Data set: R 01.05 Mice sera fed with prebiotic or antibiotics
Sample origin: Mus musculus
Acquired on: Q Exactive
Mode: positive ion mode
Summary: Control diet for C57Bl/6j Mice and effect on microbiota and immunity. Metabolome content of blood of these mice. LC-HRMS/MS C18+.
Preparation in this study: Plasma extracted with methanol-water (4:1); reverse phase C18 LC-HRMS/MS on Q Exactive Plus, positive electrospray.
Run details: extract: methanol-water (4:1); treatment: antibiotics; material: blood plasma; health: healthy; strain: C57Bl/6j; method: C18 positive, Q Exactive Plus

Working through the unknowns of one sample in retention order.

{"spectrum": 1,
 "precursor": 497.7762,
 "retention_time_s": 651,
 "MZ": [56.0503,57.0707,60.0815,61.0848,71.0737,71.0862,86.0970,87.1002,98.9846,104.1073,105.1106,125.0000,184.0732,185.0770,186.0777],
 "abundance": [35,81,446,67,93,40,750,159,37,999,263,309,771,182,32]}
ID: Unassigned.

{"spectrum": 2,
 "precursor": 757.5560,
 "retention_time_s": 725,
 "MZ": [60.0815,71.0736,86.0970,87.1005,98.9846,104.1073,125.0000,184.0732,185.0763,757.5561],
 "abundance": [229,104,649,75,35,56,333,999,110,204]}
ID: [M+H]+ of PC 34:3, C42H78NO8P. The selected precursor is its M+1 isotope peak. (p = 0.92)

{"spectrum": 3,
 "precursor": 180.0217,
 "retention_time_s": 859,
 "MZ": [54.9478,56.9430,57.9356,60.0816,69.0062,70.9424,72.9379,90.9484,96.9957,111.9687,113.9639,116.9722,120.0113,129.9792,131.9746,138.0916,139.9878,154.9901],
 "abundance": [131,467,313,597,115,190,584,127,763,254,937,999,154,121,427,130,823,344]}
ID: Reads as inorganic or metal-containing ion. (p = 0.80)

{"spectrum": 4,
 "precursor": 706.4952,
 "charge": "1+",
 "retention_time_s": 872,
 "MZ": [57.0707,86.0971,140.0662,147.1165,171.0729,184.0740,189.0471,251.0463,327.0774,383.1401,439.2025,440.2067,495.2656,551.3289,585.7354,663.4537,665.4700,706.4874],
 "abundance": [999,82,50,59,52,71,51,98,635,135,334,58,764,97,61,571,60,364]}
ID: Unknown.

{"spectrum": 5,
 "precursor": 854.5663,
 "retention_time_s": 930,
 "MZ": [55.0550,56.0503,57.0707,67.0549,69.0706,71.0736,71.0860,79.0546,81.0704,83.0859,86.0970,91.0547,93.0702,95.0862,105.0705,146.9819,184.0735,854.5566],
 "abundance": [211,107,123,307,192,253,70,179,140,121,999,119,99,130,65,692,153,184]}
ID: Best ion formula, uncertain: C48H82NNaO8P+. Class: Glycerophospholipids. (p = 0.69).
Fragment ions: m/z 55.0550 C4H7+; m/z 56.0503 C3H6N+; m/z 57.0707 C4H9+; m/z 67.0549 C5H7+; m/z 69.0706 C5H9+; m/z 71.0860 C5H11+; m/z 79.0546 C6H7+; m/z 81.0704 C6H9+; m/z 83.0859 C6H11+; m/z 86.0970 C5H12N+; m/z 91.0547 C7H7+; m/z 93.0702 C7H9+; m/z 95.0862 C7H11+; m/z 105.0705 C8H9+; m/z 146.9819 C2H5NaO4P+

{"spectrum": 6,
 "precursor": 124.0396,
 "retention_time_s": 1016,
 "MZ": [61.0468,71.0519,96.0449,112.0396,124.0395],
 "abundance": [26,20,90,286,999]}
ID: Likely formula C6H5NO2 ([M+H]+, ion C6H6NO2+). A better scan would help confirm this. (p = 0.78).
Fragment ions: m/z 96.0449 C5H6NO+ (CO lost); m/z 124.0395 precursor
